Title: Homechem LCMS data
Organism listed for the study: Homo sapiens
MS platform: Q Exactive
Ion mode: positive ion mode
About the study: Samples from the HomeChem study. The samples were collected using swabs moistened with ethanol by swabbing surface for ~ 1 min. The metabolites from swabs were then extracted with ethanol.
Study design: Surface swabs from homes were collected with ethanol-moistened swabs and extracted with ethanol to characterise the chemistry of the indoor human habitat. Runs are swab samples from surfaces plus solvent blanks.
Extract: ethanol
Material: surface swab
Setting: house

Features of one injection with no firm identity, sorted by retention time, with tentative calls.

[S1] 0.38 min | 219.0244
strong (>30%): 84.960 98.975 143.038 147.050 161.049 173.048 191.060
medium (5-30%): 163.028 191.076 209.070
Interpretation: Not annotated.

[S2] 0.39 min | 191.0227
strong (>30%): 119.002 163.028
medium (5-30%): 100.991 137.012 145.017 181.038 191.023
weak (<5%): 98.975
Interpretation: Reads as calcium adduct ion (CaC5H11O5+).

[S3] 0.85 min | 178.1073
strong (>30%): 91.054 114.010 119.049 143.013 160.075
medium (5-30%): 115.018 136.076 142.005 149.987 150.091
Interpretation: Tentative composition C7H16NO4+. This scan alone may not settle the call.

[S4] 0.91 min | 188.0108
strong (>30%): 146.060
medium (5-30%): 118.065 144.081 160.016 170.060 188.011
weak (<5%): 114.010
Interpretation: Losses from the precursor: CO to 160.016.

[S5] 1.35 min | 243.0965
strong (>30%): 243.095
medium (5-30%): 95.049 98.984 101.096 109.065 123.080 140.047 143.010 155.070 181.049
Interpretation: Small ions: 155.070 C8H11O3+, 109.065 C7H9O+, 101.096 C6H13O+, 95.049 C6H7O+.

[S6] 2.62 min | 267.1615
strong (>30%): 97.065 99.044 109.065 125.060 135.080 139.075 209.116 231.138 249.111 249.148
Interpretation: No annotation.

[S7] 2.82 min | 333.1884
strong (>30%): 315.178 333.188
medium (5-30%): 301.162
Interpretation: Tentative formulas, best first: C14H30NaO7+ 0.80. If right, neutral C14H30O7, [M+Na]+. Under C14H30NaO7+: main product ions: 315.178 C14H28NaO6+, 301.162 C13H26NaO6+. Losses from the precursor: H2O to 315.178, CH4O to 301.162.

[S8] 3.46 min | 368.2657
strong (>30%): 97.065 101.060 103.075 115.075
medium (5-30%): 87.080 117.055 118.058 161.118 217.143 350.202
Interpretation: C17H38NO7+; most likely C17H34O7 as [M+NH4]+. No structure assigned.
Fragment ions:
m/z 87.080 C5H11O+
m/z 97.065 C6H9O+
m/z 101.060 C5H9O2+
m/z 103.075 C5H11O2+
m/z 115.075 C6H11O2+
m/z 117.055 C5H9O3+
m/z 161.118 C8H17O3+

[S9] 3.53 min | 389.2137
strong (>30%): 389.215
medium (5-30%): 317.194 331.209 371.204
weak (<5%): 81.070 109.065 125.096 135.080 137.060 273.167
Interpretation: C17H34NaO8+; most likely C17H34O8 as [M+Na]+. No structure assigned. This scan alone may not settle the call.
Fragment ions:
m/z 81.070 C6H9+
m/z 109.065 C7H9O+
m/z 125.096 C8H13O+
m/z 135.080 C9H11O+
m/z 137.060 C8H9O2+
m/z 273.167 C12H26NaO5+
m/z 317.194 C14H30NaO6+ (C3H4O2 lost)
m/z 331.209 C15H32NaO6+ (C2H2O2 lost)
m/z 371.204 C17H32NaO7+ (H2O lost)
m/z 389.215 precursor
Chance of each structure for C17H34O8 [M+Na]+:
CCCCOCCOCCOCCOCCOCCOCCC(=O)O 0.19
CC(O)COC(C)COC(C)COC(C)COC(C)COCC(=O)O (in silico) 0.05
something else 0.76

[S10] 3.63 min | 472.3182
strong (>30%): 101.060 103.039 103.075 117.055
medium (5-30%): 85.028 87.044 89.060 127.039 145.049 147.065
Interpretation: Tentative formulas, best first: C25H47NO5P+ 0.30. Small ions: 145.049 C6H9O4+, 127.039 C6H7O3+, 117.055 C5H9O3+, 103.075 C5H11O2+, 103.039 C4H7O3+, 101.060 C5H9O2+, 89.060 C4H9O2+, 87.044 C4H7O2+, 85.028 C4H5O2+. Commonly read as 89.060 (polyethylene glycol unit), though other structures fit.

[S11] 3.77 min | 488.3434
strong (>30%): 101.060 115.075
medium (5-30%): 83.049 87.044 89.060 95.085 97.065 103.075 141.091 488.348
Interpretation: Small ions: 141.091 C8H13O2+, 115.075 C6H11O2+, 103.075 C5H11O2+, 101.060 C5H9O2+, 97.065 C6H9O+, 95.085 C7H11+, 89.060 C4H9O2+, 87.044 C4H7O2+, 83.049 C5H7O+.

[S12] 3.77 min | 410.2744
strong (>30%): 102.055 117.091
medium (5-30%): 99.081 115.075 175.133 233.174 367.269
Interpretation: C19H40NO8+; most likely C19H39NO8 as [M+H]+. No structure assigned.
Fragment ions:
m/z 99.081 C6H11O+
m/z 102.055 C4H8NO2+
m/z 115.075 C6H11O2+
m/z 117.091 C6H13O2+
m/z 175.133 C9H19O3+
m/z 233.174 C12H25O4+
m/z 367.269 C18H39O7+ (HNCO lost)
Chance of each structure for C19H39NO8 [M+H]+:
CC(CO)OCC(C)OCC(C)OCC(C)OCC(C)OCC(C)OC(N)=O (in silico) 0.10
CC(O)COC(C)COC(C)COC(C)COC(C)COC(C)COC(N)=O (in silico) 0.04
something else 0.86

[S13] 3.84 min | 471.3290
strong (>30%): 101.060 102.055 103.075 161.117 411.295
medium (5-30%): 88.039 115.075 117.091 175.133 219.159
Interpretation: Small ions: 161.117 C8H17O3+, 117.091 C6H13O2+, 115.075 C6H11O2+, 103.075 C5H11O2+, 102.055 C4H8NO2+, 101.060 C5H9O2+, 88.039 C3H6NO2+.

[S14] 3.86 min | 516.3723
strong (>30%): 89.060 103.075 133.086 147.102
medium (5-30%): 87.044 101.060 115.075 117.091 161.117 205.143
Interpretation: C24H54NO10+; most likely C24H50O10 as [M+NH4]+. No structure assigned.
Fragment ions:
m/z 87.044 C4H7O2+
m/z 89.060 C4H9O2+
m/z 101.060 C5H9O2+
m/z 103.075 C5H11O2+
m/z 115.075 C6H11O2+
m/z 117.091 C6H13O2+
m/z 133.086 C6H13O3+
m/z 147.102 C7H15O3+
m/z 161.117 C8H17O3+
m/z 205.143 C10H21O4+

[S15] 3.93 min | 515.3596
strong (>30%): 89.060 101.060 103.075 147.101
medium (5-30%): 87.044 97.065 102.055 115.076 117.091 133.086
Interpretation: Small ions: 147.101 C7H15O3+, 133.086 C6H13O3+, 117.091 C6H13O2+, 115.076 C6H11O2+, 103.075 C5H11O2+, 102.055 C4H8NO2+, 101.060 C5H9O2+, 97.065 C6H9O+, 89.060 C4H9O2+, 87.044 C4H7O2+. Commonly read as 89.060 (polyethylene glycol unit), though other structures fit.

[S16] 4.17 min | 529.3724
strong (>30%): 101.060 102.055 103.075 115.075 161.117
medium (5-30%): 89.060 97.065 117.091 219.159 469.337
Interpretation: Small ions: 161.117 C8H17O3+, 117.091 C6H13O2+, 115.075 C6H11O2+, 103.075 C5H11O2+, 102.055 C4H8NO2+, 101.060 C5H9O2+, 97.065 C6H9O+, 89.060 C4H9O2+.

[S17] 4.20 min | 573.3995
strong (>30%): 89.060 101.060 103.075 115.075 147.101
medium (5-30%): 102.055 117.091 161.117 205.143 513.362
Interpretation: Small ions: 161.117 C8H17O3+, 147.101 C7H15O3+, 117.091 C6H13O2+, 115.075 C6H11O2+, 103.075 C5H11O2+, 102.055 C4H8NO2+, 101.060 C5H9O2+, 89.060 C4H9O2+. Commonly read as 89.060 (polyethylene glycol unit), though other structures fit.

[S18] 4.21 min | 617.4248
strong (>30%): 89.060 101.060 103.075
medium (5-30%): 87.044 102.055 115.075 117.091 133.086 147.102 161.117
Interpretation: [M+H]+ of C33H60O10; best candidate, uncertain: Nonoxynol-9, CCCCCCCCCc1ccc(OCCOCCOCCOCCOCCOCCOCCOCCOCCO)cc1.
Fragment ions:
m/z 87.044 C4H7O2+
m/z 89.060 C4H9O2+
m/z 101.060 C5H9O2+
m/z 103.075 C5H11O2+
m/z 115.075 C6H11O2+
m/z 117.091 C6H13O2+
m/z 133.086 C6H13O3+
m/z 147.102 C7H15O3+
m/z 161.117 C8H17O3+
Chance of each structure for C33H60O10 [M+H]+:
Nonoxynol-9, CCCCCCCCCc1ccc(OCCOCCOCCOCCOCCOCCOCCOCCOCCO)cc1 0.57
something else 0.43

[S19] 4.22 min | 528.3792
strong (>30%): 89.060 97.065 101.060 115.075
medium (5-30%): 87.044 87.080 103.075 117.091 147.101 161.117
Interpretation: Tentative formulas, best first: C31H50N3O4+ 0.45. Small ions: 147.101 C7H15O3+, 117.091 C6H13O2+, 115.075 C6H11O2+, 103.075 C5H11O2+, 101.060 C5H9O2+, 97.065 C6H9O+, 89.060 C4H9O2+, 87.080 C5H11O+, 87.044 C4H7O2+. Commonly read as 89.060 (polyethylene glycol unit), though other structures fit.

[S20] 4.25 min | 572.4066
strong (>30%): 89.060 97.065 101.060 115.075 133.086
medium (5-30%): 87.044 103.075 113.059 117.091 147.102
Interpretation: Small ions: 147.102 C7H15O3+, 133.086 C6H13O3+, 117.091 C6H13O2+, 115.075 C6H11O2+, 113.059 C6H9O2+, 103.075 C5H11O2+, 101.060 C5H9O2+, 97.065 C6H9O+, 89.060 C4H9O2+, 87.044 C4H7O2+. Commonly read as 133.086 (polyethylene glycol unit), 89.060 (polyethylene glycol unit), though other structures fit.

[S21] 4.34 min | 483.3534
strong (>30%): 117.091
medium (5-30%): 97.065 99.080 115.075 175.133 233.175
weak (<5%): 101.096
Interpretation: [M+H]+ of C24H50O9; probably PPG (8), CC(O)COC(C)COC(C)COC(C)COC(C)COC(C)COC(C)COC(C)CO or a near isomer.
Fragment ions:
m/z 97.065 C6H9O+
m/z 99.080 C6H11O+
m/z 101.096 C6H13O+
m/z 115.075 C6H11O2+
m/z 117.091 C6H13O2+
m/z 175.133 C9H19O3+
m/z 233.175 C12H25O4+
Chance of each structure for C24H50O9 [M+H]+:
PPG (8), CC(O)COC(C)COC(C)COC(C)COC(C)COC(C)COC(C)COC(C)CO 0.32
CC(O)COC(C)COC(C)COC(C)COCC(C)OCC(C)OCC(C)OCC(C)O 0.06
something else 0.62

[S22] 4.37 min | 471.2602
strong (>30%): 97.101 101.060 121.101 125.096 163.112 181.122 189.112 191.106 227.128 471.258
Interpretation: C24H39O9+; most likely C24H38O9 as [M+H]+. No structure assigned.
Fragment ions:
m/z 97.101 C7H13+
m/z 101.060 C5H9O2+
m/z 121.101 C9H13+
m/z 125.096 C8H13O+
m/z 163.112 C11H15O+
m/z 181.122 C11H17O2+
m/z 189.112 C9H17O4+
m/z 191.106 C12H15O2+
m/z 227.128 C12H19O4+
m/z 471.258 precursor

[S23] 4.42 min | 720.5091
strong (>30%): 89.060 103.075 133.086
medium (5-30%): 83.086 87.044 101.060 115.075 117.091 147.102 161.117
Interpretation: Tentative composition C34H74NO14+.
Fragment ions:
m/z 83.086 C6H11+
m/z 87.044 C4H7O2+
m/z 89.060 C4H9O2+
m/z 101.060 C5H9O2+
m/z 103.075 C5H11O2+
m/z 115.075 C6H11O2+
m/z 117.091 C6H13O2+
m/z 133.086 C6H13O3+
m/z 147.102 C7H15O3+
m/z 161.117 C8H17O3+

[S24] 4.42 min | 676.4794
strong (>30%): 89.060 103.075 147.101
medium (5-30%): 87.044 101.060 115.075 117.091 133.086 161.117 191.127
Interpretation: Tentative formulas, best first: C39H66NO8+ 0.55; C31H72N3O8P2+ 0.09. Under C39H66NO8+: fragment formulas: 191.127 C9H19O4+, 161.117 C8H17O3+, 147.101 C7H15O3+, 117.091 C6H13O2+, 115.075 C6H11O2+, 103.075 C5H11O2+, 101.060 C5H9O2+, 87.044 C4H7O2+.

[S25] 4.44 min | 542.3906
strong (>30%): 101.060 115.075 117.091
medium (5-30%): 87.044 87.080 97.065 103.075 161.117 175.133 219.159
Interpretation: Tentative composition C26H56NO10+.
Fragment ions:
m/z 87.044 C4H7O2+
m/z 87.080 C5H11O+
m/z 97.065 C6H9O+
m/z 101.060 C5H9O2+
m/z 103.075 C5H11O2+
m/z 115.075 C6H11O2+
m/z 117.091 C6H13O2+
m/z 161.117 C8H17O3+
m/z 175.133 C9H19O3+
m/z 219.159 C11H23O4+

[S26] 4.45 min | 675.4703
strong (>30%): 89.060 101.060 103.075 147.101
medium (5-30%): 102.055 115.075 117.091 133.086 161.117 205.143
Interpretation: Tentative formulas, best first: C35H68N2O8P+ 0.11. Small ions: 161.117 C8H17O3+, 147.101 C7H15O3+, 133.086 C6H13O3+, 117.091 C6H13O2+, 115.075 C6H11O2+, 103.075 C5H11O2+, 102.055 C4H8NO2+, 101.060 C5H9O2+, 89.060 C4H9O2+. Commonly read as 133.086 (polyethylene glycol unit), 89.060 (polyethylene glycol unit), though other structures fit.

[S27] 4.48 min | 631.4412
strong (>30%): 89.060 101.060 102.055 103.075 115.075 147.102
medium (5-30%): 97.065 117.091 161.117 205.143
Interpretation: Small ions: 161.117 C8H17O3+, 147.102 C7H15O3+, 117.091 C6H13O2+, 115.075 C6H11O2+, 103.075 C5H11O2+, 102.055 C4H8NO2+, 101.060 C5H9O2+, 97.065 C6H9O+, 89.060 C4H9O2+. Commonly read as 89.060 (polyethylene glycol unit), though other structures fit.

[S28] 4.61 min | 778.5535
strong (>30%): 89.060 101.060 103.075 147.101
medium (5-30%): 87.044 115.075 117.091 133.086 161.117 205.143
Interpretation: Small ions: 161.117 C8H17O3+, 147.101 C7H15O3+, 133.086 C6H13O3+, 117.091 C6H13O2+, 115.075 C6H11O2+, 103.075 C5H11O2+, 101.060 C5H9O2+, 89.060 C4H9O2+, 87.044 C4H7O2+. Commonly read as 133.086 (polyethylene glycol unit), 89.060 (polyethylene glycol unit), though other structures fit.

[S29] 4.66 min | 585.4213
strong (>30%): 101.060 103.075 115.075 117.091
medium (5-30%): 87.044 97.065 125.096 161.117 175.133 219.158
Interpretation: C29H61O11+; most likely C29H60O11 as [M+H]+. No structure assigned.
Fragment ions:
m/z 87.044 C4H7O2+
m/z 97.065 C6H9O+
m/z 101.060 C5H9O2+
m/z 103.075 C5H11O2+
m/z 115.075 C6H11O2+
m/z 117.091 C6H13O2+
m/z 125.096 C8H13O+
m/z 161.117 C8H17O3+
m/z 175.133 C9H19O3+
m/z 219.158 C11H23O4+
Chance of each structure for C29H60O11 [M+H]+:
CCOCC(O)COC(C)COC(C)COC(C)COC(C)COC(C)COC(C)COC(C)COC(C)CO 0.16
CC(O)COC(C)COC(C)COC(C)COC(C)COC(C)COC(C)COC(C)COC(C)COCCO (in silico) 0.09
CC(CO)OCC(C)OCC(C)OCC(C)OCC(C)OCC(C)OCC(C)OCC(C)OCC(C)OCCO (in silico) 0.03
something else 0.72

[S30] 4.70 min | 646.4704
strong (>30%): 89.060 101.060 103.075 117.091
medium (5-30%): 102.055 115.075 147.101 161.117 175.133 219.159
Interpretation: C31H68NO12+; most likely C31H64O12 as [M+NH4]+. No structure assigned.
Fragment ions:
m/z 89.060 C4H9O2+
m/z 101.060 C5H9O2+
m/z 103.075 C5H11O2+
m/z 115.075 C6H11O2+
m/z 117.091 C6H13O2+
m/z 147.101 C7H15O3+
m/z 161.117 C8H17O3+
m/z 175.133 C9H19O3+
m/z 219.159 C11H23O4+

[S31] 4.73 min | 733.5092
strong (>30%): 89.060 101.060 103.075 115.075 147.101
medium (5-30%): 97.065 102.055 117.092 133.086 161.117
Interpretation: Small ions: 147.101 C7H15O3+, 133.086 C6H13O3+, 115.075 C6H11O2+, 103.075 C5H11O2+, 102.055 C4H8NO2+, 101.060 C5H9O2+, 97.065 C6H9O+, 89.060 C4H9O2+. Commonly read as 133.086 (polyethylene glycol unit), 89.060 (polyethylene glycol unit), though other structures fit.

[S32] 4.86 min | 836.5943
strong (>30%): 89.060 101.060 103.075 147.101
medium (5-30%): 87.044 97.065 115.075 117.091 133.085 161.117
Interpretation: Tentative composition C40H86NO16+.
Fragment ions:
m/z 87.044 C4H7O2+
m/z 89.060 C4H9O2+
m/z 97.065 C6H9O+
m/z 101.060 C5H9O2+
m/z 103.075 C5H11O2+
m/z 115.075 C6H11O2+
m/z 117.091 C6H13O2+
m/z 133.085 C6H13O3+
m/z 147.101 C7H15O3+
m/z 161.117 C8H17O3+

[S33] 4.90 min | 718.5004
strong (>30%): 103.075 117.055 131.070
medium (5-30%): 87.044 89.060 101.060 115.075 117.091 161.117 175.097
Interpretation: Tentative formulas, best first: C38H73NO9P+ 0.64; C40H68N3O8+ 0.25. If right, neutral C38H72NO9P, [M+H]+. Under C38H73NO9P+: assigned ions: 175.097 C8H15O4+, 161.117 C8H17O3+, 131.070 C6H11O3+, 117.091 C6H13O2+, 117.055 C5H9O3+, 115.075 C6H11O2+, 103.075 C5H11O2+, 101.060 C5H9O2+, 87.044 C4H7O2+.

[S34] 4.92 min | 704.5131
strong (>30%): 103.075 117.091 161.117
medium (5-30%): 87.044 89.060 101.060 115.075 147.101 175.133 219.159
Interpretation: C34H74NO13+; most likely C34H70O13 as [M+NH4]+. No structure assigned. Likely class: Organooxygen compounds.
Fragment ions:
m/z 87.044 C4H7O2+
m/z 89.060 C4H9O2+
m/z 101.060 C5H9O2+
m/z 103.075 C5H11O2+
m/z 115.075 C6H11O2+
m/z 117.091 C6H13O2+
m/z 147.101 C7H15O3+
m/z 161.117 C8H17O3+
m/z 175.133 C9H19O3+
m/z 219.159 C11H23O4+
